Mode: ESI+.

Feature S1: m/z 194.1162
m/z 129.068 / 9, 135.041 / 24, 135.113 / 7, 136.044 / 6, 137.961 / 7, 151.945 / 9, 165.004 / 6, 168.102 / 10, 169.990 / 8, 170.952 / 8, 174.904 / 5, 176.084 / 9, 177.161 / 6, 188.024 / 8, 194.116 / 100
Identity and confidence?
Best ion formula, uncertain: C11H16NO2+. A better scan would help confirm this. tR 524 s.

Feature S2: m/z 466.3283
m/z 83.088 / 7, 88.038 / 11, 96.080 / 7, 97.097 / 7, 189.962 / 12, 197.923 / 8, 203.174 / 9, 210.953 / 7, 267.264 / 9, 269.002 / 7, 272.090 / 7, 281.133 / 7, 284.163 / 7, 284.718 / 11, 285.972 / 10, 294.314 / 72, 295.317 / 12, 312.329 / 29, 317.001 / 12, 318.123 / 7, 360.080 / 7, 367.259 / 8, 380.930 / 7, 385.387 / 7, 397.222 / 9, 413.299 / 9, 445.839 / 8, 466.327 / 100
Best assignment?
Best ion formula, uncertain: C23H49NO6P+. tR 564 s.

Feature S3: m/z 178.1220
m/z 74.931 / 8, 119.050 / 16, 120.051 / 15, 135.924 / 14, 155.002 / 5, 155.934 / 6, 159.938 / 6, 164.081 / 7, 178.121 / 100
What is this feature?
Best ion formula, uncertain: C11H16NO+. A better scan would help confirm this. tR 557 s.

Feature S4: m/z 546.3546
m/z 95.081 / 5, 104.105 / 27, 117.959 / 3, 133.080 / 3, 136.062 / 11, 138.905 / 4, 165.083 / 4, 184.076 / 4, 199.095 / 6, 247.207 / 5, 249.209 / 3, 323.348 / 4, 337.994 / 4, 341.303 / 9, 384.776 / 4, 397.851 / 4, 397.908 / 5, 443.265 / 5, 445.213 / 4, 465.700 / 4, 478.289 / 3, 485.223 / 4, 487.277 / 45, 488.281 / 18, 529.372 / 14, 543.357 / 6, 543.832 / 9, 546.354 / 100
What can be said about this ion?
Probably LPC 18:0, C26H54NO7P, as [M+Na]+. tR 554 s.

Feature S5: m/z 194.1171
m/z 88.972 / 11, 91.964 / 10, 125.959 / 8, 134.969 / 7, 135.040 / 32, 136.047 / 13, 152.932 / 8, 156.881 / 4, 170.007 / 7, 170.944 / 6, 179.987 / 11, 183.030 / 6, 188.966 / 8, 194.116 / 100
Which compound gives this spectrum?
Best ion formula, uncertain: C11H16NO2+. tR 557 s.

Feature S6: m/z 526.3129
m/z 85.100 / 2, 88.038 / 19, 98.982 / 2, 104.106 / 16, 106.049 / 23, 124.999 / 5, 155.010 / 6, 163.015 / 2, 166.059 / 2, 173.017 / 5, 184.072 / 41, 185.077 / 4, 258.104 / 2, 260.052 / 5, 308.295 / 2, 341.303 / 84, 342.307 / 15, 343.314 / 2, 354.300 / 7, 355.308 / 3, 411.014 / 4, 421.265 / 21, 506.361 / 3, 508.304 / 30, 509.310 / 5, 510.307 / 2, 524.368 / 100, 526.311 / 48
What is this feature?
Composition C24H49NO9P+; not identified further. Likely class: Glycerophospholipids. (p = 1.00). tR 556 s.
Assigned peaks: 104.106 C5H14NO+ | 106.049 C3H8NO3+ | 124.999 C2H6O4P+ | 155.010 C3H8O5P+ | 184.072 C5H15NO4P+ | 260.052 C6H15NO8P+ | 341.303 C21H41O3+ (C3H8NO6P lost) | 354.300 C21H40NO3+ (C3H9O6P lost) | 508.304 C24H47NO8P+ (H2O lost) | 526.311 C24H49NO9P+ (precursor)

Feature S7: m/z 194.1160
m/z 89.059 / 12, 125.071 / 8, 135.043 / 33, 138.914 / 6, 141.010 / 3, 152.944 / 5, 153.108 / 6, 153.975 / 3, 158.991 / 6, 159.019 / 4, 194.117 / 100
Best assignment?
Best ion formula, uncertain: C11H16NO2+. A better scan would help confirm this. (p = 0.75). tR 562 s.
Assigned peaks: 135.043 C8H7O2+ (C3H9N lost) | 194.117 C11H16NO2+ (precursor)

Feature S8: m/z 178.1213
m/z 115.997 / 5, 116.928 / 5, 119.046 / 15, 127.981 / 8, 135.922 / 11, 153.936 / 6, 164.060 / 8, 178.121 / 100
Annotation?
Best ion formula, uncertain: C11H16NO+. A better scan would help confirm this. tR 558 s.

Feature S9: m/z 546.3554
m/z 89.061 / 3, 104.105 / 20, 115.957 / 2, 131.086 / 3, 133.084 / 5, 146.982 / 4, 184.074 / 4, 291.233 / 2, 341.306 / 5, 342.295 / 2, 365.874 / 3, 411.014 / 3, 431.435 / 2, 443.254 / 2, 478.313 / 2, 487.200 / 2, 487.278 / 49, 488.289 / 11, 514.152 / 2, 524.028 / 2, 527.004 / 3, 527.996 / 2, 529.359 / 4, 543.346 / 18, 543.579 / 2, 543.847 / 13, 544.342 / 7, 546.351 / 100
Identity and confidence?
Probably LPC 18:0, C26H54NO7P, as [M+Na]+. (p = 0.82). tR 552 s.
Assigned peaks: 146.982 C2H5NaO4P+ | 184.074 C12H10NO+ | 291.233 C19H31O2+ | 487.278 C23H45NaO7P+ (C3H9N lost) | 546.351 C26H54NNaO7P+ (precursor)

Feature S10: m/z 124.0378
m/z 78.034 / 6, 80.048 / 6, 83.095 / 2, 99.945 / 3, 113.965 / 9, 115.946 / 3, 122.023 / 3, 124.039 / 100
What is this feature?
Mass differences fit CO2 to 80.048. tR 539 s.

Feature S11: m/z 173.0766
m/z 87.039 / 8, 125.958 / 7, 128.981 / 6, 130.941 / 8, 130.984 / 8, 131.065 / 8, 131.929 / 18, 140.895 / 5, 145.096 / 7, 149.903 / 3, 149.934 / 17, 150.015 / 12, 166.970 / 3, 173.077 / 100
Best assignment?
Mass differences fit C2H2O to 131.065. tR 533 s.

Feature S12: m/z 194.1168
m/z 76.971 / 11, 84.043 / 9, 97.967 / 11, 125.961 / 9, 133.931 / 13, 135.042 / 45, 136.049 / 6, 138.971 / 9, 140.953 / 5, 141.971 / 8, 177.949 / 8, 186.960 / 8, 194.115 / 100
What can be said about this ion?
Best ion formula, uncertain: C11H16NO2+. A better scan would help confirm this. tR 522 s.

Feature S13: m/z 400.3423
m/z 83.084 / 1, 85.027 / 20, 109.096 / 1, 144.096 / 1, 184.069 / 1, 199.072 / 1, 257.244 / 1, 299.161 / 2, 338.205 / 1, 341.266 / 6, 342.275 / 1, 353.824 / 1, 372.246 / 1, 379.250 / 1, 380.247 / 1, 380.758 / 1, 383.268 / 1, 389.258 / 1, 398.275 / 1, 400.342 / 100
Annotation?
Composition C23H46NO4+; not identified further. Likely class: Fatty Acyls. A better scan would help confirm this. (p = 0.98). tR 528 s.
Assigned peaks: 85.027 C4H5O2+ | 341.266 C20H37O4+ (C3H9N lost) | 400.342 C23H46NO4+ (precursor)

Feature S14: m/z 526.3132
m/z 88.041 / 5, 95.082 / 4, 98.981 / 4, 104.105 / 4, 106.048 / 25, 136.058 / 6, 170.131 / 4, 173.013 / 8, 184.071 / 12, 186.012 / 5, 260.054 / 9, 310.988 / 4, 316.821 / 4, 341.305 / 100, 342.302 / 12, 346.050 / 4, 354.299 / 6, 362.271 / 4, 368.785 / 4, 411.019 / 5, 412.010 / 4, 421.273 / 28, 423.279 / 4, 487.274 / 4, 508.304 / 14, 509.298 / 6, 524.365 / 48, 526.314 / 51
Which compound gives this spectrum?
Probably LPS 18:0, C24H48NO9P, as [M+H]+. (p = 0.90). tR 560 s.
Assigned peaks: 106.048 C3H8NO3+ | 341.305 C21H41O3+ (C3H8NO6P lost) | 354.299 C21H40NO3+ (C3H9O6P lost) | 421.273 C21H42O6P+ (C3H7NO3 lost) | 508.304 C24H47NO8P+ (H2O lost) | 526.314 C24H49NO9P+ (precursor)

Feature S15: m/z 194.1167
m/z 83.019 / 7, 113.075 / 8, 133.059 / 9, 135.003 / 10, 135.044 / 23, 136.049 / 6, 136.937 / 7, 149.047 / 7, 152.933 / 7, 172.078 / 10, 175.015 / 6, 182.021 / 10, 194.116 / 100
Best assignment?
Best ion formula, uncertain: C11H16NO2+. tR 566 s.

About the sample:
Species: Mus musculus
Acquired on: Bruker impact HD (Q-TOF)
Study design: Maternal and fetal metabolites of pregnant mice at embryonic day 16.5 were profiled by LC-MS.
Time: embryonic day 16.5
Project: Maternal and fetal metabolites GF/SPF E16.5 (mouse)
